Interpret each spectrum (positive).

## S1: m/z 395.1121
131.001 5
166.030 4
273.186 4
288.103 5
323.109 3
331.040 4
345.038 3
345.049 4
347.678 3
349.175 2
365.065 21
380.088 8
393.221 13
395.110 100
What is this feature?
Composition C20H20NaO7+; not identified further. This scan alone may not settle the call. Elutes at 344 s.

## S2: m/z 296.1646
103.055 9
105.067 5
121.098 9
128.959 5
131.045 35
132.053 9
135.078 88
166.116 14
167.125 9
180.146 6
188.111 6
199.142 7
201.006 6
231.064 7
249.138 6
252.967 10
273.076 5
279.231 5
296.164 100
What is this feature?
Tentative composition C19H22NO2+. Much of the strong signal is not assigned to this ion. Elutes at 344 s.

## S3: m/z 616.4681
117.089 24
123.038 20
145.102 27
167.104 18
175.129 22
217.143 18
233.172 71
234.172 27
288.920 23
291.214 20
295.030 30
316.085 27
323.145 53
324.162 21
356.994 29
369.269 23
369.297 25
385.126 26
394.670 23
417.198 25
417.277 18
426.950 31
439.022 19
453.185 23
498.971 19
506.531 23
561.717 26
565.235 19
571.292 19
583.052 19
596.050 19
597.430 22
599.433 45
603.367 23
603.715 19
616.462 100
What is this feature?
Tentative composition C30H66NO11+. This scan alone may not settle the call. Much of the strong signal is not assigned to this ion. Elutes at 347 s.

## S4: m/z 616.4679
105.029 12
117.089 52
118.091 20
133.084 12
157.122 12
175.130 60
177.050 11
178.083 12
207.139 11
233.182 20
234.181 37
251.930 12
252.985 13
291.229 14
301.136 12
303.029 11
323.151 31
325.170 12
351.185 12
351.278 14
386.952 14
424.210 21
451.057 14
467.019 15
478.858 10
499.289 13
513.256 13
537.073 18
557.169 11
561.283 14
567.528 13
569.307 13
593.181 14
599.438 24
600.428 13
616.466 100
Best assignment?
Tentative composition C30H66NO11+. This scan alone may not settle the call. Much of the strong signal is not assigned to this ion. Elutes at 348 s.

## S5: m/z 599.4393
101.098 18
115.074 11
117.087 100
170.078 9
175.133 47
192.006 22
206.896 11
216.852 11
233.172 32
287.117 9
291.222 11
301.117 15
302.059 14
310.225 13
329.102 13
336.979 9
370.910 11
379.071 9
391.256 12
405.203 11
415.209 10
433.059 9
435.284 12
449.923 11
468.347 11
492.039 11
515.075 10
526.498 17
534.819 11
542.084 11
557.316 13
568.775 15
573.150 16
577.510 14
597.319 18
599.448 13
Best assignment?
Composition C30H63O11+; not identified further. This scan alone may not settle the call. Much of the strong signal is not assigned to this ion. Elutes at 350 s.

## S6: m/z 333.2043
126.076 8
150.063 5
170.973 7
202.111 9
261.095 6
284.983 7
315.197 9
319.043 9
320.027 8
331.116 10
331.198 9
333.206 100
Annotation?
Tentative composition C20H29O4+. This scan alone may not settle the call. Elutes at 352 s.

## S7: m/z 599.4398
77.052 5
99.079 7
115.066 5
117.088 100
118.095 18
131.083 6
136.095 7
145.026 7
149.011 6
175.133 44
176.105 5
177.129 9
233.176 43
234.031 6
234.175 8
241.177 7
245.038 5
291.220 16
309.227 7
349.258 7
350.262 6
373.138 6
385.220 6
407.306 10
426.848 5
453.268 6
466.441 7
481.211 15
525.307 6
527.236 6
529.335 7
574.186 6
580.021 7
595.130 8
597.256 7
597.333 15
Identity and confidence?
Composition C30H63O11+; not identified further. This scan alone may not settle the call. Much of the strong signal is not assigned to this ion. Elutes at 352 s.

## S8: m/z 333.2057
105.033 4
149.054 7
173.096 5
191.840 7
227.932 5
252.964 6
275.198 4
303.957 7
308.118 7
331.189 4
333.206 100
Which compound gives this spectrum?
Tentative composition C20H29O4+. This scan alone may not settle the call. Elutes at 352 s.

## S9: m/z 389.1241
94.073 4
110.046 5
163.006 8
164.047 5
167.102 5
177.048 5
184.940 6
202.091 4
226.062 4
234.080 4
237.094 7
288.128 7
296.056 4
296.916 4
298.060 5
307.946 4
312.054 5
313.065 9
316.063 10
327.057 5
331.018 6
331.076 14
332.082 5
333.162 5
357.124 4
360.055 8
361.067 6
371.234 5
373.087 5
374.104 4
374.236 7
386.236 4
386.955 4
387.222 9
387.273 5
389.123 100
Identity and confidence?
Composition C20H21O8+; not identified further. This scan alone may not settle the call. Elutes at 356 s.

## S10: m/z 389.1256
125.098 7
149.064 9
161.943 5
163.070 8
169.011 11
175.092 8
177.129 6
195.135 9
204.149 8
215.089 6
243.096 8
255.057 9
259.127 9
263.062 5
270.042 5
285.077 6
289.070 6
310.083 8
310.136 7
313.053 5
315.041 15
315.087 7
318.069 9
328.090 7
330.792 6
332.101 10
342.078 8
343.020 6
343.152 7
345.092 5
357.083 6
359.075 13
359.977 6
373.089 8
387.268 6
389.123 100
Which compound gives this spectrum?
Composition C20H21O8+; not identified further. This scan alone may not settle the call. Elutes at 358 s.

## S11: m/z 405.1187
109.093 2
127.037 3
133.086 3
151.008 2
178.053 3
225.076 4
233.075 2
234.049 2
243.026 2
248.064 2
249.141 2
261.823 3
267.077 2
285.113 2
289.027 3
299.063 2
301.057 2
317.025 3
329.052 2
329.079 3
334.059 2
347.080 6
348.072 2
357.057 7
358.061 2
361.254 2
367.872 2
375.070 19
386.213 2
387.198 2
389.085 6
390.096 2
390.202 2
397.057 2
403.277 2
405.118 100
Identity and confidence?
C20H21O9+; most likely C20H20O9 as [M+H]+. No structure assigned. Elutes at 359 s.

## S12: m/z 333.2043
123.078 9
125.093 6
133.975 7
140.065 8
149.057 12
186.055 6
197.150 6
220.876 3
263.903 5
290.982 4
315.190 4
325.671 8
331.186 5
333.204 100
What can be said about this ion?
Tentative composition C20H29O4+. This scan alone may not settle the call. Elutes at 359 s.

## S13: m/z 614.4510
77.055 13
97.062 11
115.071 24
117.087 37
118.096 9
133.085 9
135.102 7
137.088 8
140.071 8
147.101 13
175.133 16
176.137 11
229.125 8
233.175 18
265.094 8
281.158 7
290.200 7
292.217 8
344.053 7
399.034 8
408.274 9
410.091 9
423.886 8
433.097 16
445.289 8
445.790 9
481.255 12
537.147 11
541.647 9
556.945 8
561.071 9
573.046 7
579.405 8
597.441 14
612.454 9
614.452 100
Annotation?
Fragments with one fitting formula: 140.071 C7H10NO2+, 118.096 C4H12N3O+. Elutes at 364 s.

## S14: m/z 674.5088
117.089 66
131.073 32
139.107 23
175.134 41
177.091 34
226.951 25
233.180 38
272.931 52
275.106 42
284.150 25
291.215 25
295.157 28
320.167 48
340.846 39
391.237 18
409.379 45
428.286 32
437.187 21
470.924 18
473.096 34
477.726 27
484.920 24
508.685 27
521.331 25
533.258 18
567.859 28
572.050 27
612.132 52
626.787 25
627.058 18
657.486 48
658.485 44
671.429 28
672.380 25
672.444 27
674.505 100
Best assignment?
Tentative composition C33H72NO12+. Another ion of the same compound would help confirm this. Elutes at 377 s.

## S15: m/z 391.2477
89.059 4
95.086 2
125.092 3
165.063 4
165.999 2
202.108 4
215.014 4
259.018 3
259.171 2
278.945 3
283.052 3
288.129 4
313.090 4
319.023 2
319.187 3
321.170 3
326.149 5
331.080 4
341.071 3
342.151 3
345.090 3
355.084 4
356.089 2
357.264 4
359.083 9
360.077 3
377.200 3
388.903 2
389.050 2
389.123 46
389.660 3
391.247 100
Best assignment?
Fragments with one fitting formula: 95.086 C7H11+, 89.059 C4H9O2+. Elutes at 377 s.

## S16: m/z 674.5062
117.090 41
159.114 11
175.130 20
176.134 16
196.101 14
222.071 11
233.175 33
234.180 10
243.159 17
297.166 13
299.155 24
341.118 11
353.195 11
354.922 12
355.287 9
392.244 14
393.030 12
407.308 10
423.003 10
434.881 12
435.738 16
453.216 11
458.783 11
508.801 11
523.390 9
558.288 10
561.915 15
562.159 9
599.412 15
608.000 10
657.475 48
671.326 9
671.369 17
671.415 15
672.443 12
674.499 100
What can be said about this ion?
Composition C33H72NO12+; not identified further. Another ion of the same compound would help confirm this. Elutes at 378 s.

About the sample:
Organism or sample type: Citrus sinensis
MS platform: maXis 4G
Sample metadata: extract: ethanol (100%); material: leaf
Project: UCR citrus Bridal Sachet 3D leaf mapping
Tags: citrus, orange, HLB, greening, leaf
Repository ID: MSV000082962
